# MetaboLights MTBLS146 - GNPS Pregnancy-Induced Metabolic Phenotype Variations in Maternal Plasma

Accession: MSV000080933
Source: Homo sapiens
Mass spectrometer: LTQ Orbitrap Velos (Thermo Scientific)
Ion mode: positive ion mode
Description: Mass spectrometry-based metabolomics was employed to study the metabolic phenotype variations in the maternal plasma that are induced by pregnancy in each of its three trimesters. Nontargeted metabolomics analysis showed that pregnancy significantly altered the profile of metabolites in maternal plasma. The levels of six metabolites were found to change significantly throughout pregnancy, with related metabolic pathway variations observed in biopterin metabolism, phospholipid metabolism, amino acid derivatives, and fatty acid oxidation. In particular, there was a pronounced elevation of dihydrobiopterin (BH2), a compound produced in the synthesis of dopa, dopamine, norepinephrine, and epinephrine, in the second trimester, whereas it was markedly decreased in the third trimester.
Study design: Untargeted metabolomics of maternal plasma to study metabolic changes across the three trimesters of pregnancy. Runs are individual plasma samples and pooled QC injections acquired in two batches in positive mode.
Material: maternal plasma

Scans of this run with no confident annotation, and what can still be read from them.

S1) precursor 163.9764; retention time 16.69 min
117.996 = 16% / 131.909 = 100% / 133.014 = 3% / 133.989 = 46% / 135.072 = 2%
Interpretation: Reads as inorganic or metal-containing ion. This scan alone may not settle the call. (p = 0.69)

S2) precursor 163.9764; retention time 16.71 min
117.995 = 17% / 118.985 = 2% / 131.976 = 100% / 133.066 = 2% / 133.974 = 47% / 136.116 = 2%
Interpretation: Reads as inorganic or metal-containing ion. This scan alone may not settle the call. (p = 0.66)

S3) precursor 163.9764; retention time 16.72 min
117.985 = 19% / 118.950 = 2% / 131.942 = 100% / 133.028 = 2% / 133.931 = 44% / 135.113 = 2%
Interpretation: Reads as inorganic or metal-containing ion. This scan alone may not settle the call. (p = 0.66)
